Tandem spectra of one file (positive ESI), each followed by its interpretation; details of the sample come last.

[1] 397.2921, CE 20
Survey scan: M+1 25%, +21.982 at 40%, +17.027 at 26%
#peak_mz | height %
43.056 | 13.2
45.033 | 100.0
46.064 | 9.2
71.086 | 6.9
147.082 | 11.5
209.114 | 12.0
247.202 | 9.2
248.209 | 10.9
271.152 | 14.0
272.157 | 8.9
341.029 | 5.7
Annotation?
Best ion formula, uncertain: C23H41O5+. This scan alone may not settle the call. Estimated probability 0.80. RT = 1403 s.
Peak assignments: 271.152 C14H23O5+; 45.033 C2H5O+

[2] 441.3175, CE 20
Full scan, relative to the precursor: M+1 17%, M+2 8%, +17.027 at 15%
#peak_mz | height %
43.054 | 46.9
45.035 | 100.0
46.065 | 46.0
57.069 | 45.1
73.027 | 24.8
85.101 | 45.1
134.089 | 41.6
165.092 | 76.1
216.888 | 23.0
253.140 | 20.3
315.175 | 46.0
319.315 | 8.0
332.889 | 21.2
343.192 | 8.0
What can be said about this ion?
By mass alone: 85.101 C6H13+, 46.065 C2H8N+, 43.054 C3H7+. Formula: undetermined. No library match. RT = 1401 s

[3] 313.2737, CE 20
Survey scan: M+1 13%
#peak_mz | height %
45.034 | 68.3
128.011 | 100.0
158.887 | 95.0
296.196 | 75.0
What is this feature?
Best ion formula, uncertain: C19H37O3+. This scan alone may not settle the call. Some main peaks are unassigned, so the spectrum may be mixed. RT = 1401 s

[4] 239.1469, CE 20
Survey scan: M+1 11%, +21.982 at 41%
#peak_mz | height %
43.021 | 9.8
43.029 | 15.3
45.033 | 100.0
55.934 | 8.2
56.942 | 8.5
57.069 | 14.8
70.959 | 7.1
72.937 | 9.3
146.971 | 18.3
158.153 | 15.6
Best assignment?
C10H23O6+; most likely C10H22O6 as [M+H]+. No structure assigned. This scan alone may not settle the call. Estimated probability 0.92. RT = 1402 s.
Ranked candidates for C10H22O6 [M+H]+: pentaethylene glycol, OCCOCCOCCOCCOCCO 0.27; not listed 0.73
Peak assignments: 57.069 C4H9+; 45.033 C2H5O+

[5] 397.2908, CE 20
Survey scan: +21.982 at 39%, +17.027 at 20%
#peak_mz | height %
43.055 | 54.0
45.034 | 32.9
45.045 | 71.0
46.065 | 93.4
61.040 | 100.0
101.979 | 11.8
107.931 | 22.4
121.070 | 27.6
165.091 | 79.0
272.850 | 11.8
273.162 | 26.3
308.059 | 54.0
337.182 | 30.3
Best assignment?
By mass alone: 165.091 C10H13O2+, 46.065 C2H8N+, 45.034 C2H5O+. Formula: undetermined. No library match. RT = 1402 s

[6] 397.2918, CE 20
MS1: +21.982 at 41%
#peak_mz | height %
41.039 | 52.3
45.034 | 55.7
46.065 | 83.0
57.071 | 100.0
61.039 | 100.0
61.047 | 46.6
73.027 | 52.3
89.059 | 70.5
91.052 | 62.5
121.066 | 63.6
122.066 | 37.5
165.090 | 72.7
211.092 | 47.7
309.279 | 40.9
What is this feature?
Best ion formula, uncertain: C23H41O5+. This scan alone may not settle the call. Some main peaks are unassigned, so the spectrum may be mixed. RT = 1403 s

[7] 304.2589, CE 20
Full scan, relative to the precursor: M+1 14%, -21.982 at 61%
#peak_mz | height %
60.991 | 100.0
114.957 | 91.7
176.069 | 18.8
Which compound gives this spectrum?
Best ion formula, uncertain: C18H35NNaO+. This ion alone may not settle the call. RT = 1401 s

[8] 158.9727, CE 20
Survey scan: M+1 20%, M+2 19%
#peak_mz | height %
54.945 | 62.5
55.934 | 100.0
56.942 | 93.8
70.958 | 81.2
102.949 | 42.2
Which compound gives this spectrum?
Likely inorganic or metal-containing ion. Estimated probability 0.80. RT = 1402 s

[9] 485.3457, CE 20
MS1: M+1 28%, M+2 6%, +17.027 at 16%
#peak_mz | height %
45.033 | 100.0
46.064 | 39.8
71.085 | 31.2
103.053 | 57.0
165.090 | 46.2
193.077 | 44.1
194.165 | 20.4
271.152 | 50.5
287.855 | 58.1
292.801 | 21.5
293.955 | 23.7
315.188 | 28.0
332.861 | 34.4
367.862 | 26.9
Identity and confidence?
By mass alone: 103.053 C8H7+, 71.085 C5H11+, 46.064 C2H8N+. Formula: undetermined. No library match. RT = 1400 s

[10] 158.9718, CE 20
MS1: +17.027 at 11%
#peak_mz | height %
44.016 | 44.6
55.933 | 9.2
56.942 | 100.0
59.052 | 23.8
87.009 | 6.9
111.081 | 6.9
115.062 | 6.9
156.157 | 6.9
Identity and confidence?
Likely inorganic or metal-containing ion. This scan alone may not settle the call. Estimated probability 0.78. RT = 1402 s

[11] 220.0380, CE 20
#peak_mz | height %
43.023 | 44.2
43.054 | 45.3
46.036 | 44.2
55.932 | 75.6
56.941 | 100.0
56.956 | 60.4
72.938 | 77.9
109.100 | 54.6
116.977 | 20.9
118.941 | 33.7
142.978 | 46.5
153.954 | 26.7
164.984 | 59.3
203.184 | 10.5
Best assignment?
Likely inorganic or metal-containing ion. Estimated probability 0.65. RT = 1407 s

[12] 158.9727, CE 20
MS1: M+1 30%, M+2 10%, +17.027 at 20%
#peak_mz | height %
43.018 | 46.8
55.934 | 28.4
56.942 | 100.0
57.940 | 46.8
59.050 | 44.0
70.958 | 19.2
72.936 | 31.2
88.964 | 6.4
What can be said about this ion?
Likely inorganic or metal-containing ion. This scan alone may not settle the call. Estimated probability 0.78. RT = 1401 s

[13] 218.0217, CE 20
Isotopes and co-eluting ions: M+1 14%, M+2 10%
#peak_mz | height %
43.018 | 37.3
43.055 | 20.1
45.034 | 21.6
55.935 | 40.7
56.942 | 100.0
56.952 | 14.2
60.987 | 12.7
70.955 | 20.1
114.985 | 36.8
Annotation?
Likely inorganic or metal-containing ion. Estimated probability 0.80. RT = 1402 s

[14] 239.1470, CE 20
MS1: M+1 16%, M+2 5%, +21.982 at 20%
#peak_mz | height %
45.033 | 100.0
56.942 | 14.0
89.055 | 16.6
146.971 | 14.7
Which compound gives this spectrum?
C10H23O6+; most likely C10H22O6 as [M+H]+. No structure assigned. This scan alone may not settle the call. Estimated probability 0.92. RT = 1407 s.
Ranked candidates for C10H22O6 [M+H]+: pentaethylene glycol, OCCOCCOCCOCCOCCO 0.46; not listed 0.54
Peak assignments: 45.033 C2H5O+

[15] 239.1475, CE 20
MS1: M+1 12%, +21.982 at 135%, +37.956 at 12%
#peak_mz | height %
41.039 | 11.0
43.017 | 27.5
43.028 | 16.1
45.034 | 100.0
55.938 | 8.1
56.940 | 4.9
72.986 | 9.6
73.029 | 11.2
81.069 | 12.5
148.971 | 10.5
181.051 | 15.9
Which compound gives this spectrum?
C10H23O6+; most likely C10H22O6 as [M+H]+. No structure assigned. This scan alone may not settle the call. Estimated probability 0.92. RT = 1406 s.
Ranked candidates for C10H22O6 [M+H]+: pentaethylene glycol, OCCOCCOCCOCCOCCO 0.46; not listed 0.54
Peak assignments: 81.069 C6H9+; 73.029 C3H5O2+; 45.034 C2H5O+; 43.017 C2H3O+; 41.039 C3H5+

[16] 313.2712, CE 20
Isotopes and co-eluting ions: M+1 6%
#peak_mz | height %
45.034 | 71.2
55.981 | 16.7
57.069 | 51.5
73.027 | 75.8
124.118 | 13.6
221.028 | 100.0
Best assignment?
Best ion formula, uncertain: C19H37O3+. This scan alone may not settle the call. Estimated probability 0.77. RT = 1401 s.
Peak assignments: 73.027 C3H5O2+; 57.069 C4H9+; 45.034 C2H5O+

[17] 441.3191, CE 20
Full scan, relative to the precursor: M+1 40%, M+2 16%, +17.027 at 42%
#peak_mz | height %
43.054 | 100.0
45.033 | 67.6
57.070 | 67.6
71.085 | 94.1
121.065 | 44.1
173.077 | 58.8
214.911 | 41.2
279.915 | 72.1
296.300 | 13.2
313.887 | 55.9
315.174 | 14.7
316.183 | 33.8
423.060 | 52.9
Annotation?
Best ion formula, uncertain: C25H45O6+. The call may need more than this one scan. Estimated probability 0.60. RT = 1401 s.
Peak assignments: 121.065 C8H9O+; 71.085 C5H11+; 57.070 C4H9+; 45.033 C2H5O+; 43.054 C3H7+

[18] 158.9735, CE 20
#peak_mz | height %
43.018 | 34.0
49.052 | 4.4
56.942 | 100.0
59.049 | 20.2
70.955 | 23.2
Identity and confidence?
Likely inorganic or metal-containing ion. Estimated probability 0.80. RT = 1403 s

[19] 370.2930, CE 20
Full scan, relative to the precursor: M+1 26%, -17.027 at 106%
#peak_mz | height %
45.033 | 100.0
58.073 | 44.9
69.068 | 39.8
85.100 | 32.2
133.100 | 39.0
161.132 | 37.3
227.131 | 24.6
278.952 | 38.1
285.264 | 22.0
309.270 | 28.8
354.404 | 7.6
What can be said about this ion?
Best ion formula, uncertain: C21H40NO4+. Estimated probability 0.61. RT = 1403 s.
Peak assignments: 161.132 C12H17+; 133.100 C10H13+; 85.100 C6H13+; 45.033 C2H5O+

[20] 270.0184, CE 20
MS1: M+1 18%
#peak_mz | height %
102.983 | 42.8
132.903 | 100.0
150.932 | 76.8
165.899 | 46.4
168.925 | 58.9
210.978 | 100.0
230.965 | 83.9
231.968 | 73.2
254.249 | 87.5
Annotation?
Likely inorganic or metal-containing ion. Estimated probability 0.65. RT = 1404 s

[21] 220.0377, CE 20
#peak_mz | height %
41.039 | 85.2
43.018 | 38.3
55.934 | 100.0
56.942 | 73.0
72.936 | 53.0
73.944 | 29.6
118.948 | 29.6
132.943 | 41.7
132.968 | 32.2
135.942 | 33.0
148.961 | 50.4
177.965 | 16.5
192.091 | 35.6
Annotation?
Likely inorganic or metal-containing ion. Estimated probability 0.65. RT = 1407 s

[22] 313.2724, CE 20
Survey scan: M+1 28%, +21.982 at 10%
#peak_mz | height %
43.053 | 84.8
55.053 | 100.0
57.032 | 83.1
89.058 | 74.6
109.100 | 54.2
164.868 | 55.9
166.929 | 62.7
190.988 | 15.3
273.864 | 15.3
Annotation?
Best ion formula, uncertain: C19H37O3+. This scan alone may not settle the call. RT = 1400 s

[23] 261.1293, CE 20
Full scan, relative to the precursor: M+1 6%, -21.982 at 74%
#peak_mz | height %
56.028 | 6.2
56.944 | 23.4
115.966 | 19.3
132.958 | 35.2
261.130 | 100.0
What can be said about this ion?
The ion is C10H22NaO6+. This ion alone may not settle the call. RT = 1406 s

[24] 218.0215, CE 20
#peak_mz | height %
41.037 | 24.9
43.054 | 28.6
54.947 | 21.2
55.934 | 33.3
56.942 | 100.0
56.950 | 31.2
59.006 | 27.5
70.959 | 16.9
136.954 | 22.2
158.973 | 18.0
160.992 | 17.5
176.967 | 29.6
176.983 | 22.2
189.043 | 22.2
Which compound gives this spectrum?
Likely inorganic or metal-containing ion. Estimated probability 0.65. RT = 1406 s

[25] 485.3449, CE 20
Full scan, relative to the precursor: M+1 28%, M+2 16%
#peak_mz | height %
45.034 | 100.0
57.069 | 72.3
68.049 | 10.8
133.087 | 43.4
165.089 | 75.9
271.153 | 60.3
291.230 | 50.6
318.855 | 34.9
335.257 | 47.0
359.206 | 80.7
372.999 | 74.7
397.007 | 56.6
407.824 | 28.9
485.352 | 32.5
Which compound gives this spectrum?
Best ion formula, uncertain: C27H49O7+. Estimated probability 0.54. RT = 1401 s.
Ranked candidates for C27H48O7 [M+H]+: CCCCCCCCCc1ccc(OCCOCCOCCOCCOCCOCCO)cc1 0.46; not listed 0.54
Peak assignments: 359.206 C18H31O7+; 335.257 C21H35O3+; 291.230 C19H31O2+; 271.153 C14H23O5+; 57.069 C4H9+; 45.034 C2H5O+

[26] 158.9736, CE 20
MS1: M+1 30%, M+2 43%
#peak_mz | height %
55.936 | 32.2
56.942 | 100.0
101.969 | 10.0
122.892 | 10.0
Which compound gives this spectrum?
Likely inorganic or metal-containing ion. Estimated probability 0.65. RT = 1406 s

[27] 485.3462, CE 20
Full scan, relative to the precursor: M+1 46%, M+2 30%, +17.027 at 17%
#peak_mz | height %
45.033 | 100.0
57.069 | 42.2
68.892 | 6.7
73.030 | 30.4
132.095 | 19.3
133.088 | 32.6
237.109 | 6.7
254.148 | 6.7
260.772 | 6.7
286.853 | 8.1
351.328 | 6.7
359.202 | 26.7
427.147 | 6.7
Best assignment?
By mass alone: 57.069 C4H9+, 45.033 C2H5O+. Formula: undetermined. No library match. RT = 1403 s

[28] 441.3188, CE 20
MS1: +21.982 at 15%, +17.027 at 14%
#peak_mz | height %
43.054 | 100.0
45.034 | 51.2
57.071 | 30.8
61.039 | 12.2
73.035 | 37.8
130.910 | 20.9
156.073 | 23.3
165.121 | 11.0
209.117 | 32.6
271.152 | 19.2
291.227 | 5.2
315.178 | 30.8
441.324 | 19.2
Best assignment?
Best ion formula, uncertain: C25H45O6+. This scan alone may not settle the call. RT = 1402 s

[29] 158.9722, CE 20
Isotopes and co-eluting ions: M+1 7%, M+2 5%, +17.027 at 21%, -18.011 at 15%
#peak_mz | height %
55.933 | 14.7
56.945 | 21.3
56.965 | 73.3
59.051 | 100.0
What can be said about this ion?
Likely inorganic or metal-containing ion. Estimated probability 0.80. RT = 1403 s

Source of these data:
Organism or sample type: Homo sapiens
Mass spectrometer: Bruker TIMS tof MS
Study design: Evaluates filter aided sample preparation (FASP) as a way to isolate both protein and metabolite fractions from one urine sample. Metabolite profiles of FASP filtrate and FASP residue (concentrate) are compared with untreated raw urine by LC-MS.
Material: urine
Extract: FASP residue (concentrate)
This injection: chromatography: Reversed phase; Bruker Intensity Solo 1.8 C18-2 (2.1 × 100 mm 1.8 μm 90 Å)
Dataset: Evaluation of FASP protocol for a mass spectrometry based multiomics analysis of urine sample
